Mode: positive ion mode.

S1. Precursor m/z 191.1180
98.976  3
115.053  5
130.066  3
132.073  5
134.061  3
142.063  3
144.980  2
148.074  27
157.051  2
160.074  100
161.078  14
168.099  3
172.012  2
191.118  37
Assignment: Candidate ion formulas, none certain: C11H15N2O+ (score 0.47, explains 35%). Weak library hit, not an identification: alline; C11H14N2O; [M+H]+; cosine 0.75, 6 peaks. RT = 0.8 min

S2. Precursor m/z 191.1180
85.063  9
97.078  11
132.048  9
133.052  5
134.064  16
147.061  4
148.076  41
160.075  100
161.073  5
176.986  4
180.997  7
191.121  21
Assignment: Neutral losses: CH5N to 160.075. Candidate ion formulas, none certain: C11H15N2O+ (score 0.54, explains 46%). If right, neutral C11H14N2O, [M+H]+. Under C11H15N2O+: peaks explained: 160.075 C10H10NO+, 148.076 C9H10NO+. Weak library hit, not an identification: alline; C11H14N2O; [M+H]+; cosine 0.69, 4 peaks. RT = 0.8 min

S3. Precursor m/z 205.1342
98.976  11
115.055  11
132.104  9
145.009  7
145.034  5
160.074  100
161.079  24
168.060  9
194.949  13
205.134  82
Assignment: Best ion formula, uncertain: C12H17N2O+. This scan alone may not settle the call. Much of the strong signal is not assigned to this ion. RT = 0.9 min

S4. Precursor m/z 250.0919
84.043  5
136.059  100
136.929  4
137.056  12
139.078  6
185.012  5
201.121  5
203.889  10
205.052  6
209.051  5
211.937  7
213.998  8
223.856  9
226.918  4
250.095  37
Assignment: Candidate ion formulas, none certain: C9H16NO7+ (score 0.09, explains 34%). RT = 0.9 min

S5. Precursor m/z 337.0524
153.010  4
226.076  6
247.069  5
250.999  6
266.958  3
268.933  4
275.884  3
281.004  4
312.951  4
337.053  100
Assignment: Best ion formula, uncertain: C16H15Cl2N2O2+. This scan alone may not settle the call. RT = 1.1 min

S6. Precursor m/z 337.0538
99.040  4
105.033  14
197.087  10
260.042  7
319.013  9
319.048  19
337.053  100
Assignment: Ion formula C13H14NaO9+; adduct and structure open. This ion alone may not settle the call. RT = 1.2 min

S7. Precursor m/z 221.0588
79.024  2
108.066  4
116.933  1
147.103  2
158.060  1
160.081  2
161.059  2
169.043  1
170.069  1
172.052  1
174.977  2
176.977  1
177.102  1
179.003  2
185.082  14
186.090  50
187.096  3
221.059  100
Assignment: Ion C10H10ClN4+, likely [M+H]+ of C10H9ClN4; structure open. This scan alone may not settle the call. Estimated probability 0.91. RT = 1.3 min.
Possible structures for C10H9ClN4 [M+H]+ (probability): 4-N-(6-chloropyridazin-3-yl)benzene-1,4-diamine, Nc1ccc(Nc2ccc(Cl)nn2)cc1 (26%); 4-N-(5-chloropyrimidin-2-yl)benzene-1,4-diamine, Nc1ccc(Nc2ncc(Cl)cn2)cc1 (4%); Nc1ccc(Nc2nccc(Cl)n2)cc1 (in silico) (3%); none of these (67%)
Peaks: 185.082 C10H9N4+; 221.059 C10H10ClN4+ precursor

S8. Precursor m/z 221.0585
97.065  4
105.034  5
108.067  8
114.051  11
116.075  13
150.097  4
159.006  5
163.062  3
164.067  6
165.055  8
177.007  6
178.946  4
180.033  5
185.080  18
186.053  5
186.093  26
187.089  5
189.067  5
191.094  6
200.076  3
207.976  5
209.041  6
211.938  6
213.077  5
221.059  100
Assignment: Ion formula C10H10ClN4+; adduct and structure open. This scan alone may not settle the call. RT = 1.3 min

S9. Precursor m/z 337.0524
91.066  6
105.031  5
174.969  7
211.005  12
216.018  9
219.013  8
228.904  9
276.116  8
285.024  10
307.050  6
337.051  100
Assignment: Best ion formula, uncertain: C16H15Cl2N2O2+. This scan alone may not settle the call. RT = 1.4 min

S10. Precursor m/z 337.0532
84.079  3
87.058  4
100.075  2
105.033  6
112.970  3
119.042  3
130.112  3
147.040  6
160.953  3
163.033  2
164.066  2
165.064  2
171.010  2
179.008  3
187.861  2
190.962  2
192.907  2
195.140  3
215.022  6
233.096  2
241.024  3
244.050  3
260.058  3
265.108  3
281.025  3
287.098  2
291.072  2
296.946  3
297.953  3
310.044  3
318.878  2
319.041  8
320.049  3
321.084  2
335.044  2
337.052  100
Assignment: Best ion formula, uncertain: C16H15Cl2N2O2+. This scan alone may not settle the call. RT = 1.4 min

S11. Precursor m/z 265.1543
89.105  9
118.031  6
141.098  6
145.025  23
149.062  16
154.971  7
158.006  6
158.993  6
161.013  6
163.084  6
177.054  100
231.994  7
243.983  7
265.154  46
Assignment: [M+H]+ of C14H20N2O3; probably Feruloylputrescine, COc1cc(C=CC(=O)NCCCCN)ccc1O or a near isomer. This scan alone may not settle the call. Estimated probability 0.71. RT = 1.4 min.
Possible structures for C14H20N2O3 [M+H]+ (probability): Feruloylputrescine, COc1cc(C=CC(=O)NCCCCN)ccc1O (42%); COc1ccc(C=CC(=O)NCCCCN)cc1O (16%); none of these (42%)
Peaks: 177.054 C10H9O3+; 265.154 C14H21N2O3+ precursor

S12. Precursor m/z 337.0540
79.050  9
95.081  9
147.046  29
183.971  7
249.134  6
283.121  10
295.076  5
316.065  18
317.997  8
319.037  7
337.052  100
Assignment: Ion formula C13H14NaO9+; adduct and structure open. This ion alone may not settle the call. RT = 1.5 min

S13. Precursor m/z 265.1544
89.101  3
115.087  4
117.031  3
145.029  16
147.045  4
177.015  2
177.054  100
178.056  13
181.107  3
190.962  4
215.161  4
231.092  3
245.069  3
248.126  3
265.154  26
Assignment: Likely Feruloylputrescine, COc1cc(C=CC(=O)NCCCCN)ccc1O (C14H20N2O3, [M+H]+). Likely class: Cinnamic acids and derivatives. This scan alone may not settle the call. Estimated probability 0.74. RT = 1.5 min.
Possible structures for C14H20N2O3 [M+H]+ (probability): Feruloylputrescine, COc1cc(C=CC(=O)NCCCCN)ccc1O (74%); none of these (26%)
Peaks: 145.029 C9H5O2+; 147.045 C9H7O2+ coumaroyl acylium; 177.054 C10H9O3+ feruloyl acylium; 265.154 C14H21N2O3+ precursor

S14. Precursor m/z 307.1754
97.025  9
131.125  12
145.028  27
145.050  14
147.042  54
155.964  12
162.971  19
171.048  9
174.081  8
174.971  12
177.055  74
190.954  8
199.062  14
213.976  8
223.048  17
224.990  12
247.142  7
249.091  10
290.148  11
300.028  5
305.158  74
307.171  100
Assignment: Neutral losses: NH3 to 290.148. Candidate ion formulas, none certain: C15H23N4O3+ (score 0.68, explains 52%). If right, neutral C15H22N4O3, [M+H]+. Under C15H23N4O3+: peaks explained: 290.148 C15H20N3O3+, 247.142 C14H19N2O2+, 177.055 C10H9O3+, 145.050 C7H5N4+, 145.028 C9H5O2+. RT = 1.5 min

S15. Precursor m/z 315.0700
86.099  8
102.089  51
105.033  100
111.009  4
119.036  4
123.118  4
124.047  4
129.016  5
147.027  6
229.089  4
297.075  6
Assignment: [M+H]+ of C13H14O9; best candidate, uncertain: 2-benzoyloxy-3,4,5-trihydroxyhexanedioic acid, O=C(OC(C(=O)O)C(O)C(O)C(O)C(=O)O)c1ccccc1. This scan alone may not settle the call. Estimated probability 0.59. RT = 1.6 min.
Possible structures for C13H14O9 [M+H]+ (probability): 2-benzoyloxy-3,4,5-trihydroxyhexanedioic acid, O=C(OC(C(=O)O)C(O)C(O)C(O)C(=O)O)c1ccccc1 (59%); none of these (41%)
Peaks: 105.033 C7H5O+; 147.027 C5H7O5+

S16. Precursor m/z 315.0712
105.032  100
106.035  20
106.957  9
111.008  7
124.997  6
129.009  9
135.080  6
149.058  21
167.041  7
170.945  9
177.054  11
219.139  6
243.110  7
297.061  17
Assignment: Best ion formula, uncertain: C13H15O9+. Estimated probability 0.50. RT = 1.7 min.
Possible structures for C13H14O9 [M+H]+ (probability): 2-benzoyloxy-3,4,5-trihydroxyhexanedioic acid, O=C(OC(C(=O)O)C(O)C(O)C(O)C(=O)O)c1ccccc1 (48%); none of these (52%)
Peaks: 105.032 C7H5O+; 111.008 C5H3O3+; 135.080 C9H11O+; 149.058 C9H9O2+; 177.054 C10H9O3+; 297.061 C13H13O8+

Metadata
Source: Citrus sinensis
Instrument: maXis 4G
Study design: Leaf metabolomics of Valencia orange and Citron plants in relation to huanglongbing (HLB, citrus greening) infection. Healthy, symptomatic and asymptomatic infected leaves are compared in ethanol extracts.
Run details: extract: ethanol; strain: Valencia orange; material: leaf
Project: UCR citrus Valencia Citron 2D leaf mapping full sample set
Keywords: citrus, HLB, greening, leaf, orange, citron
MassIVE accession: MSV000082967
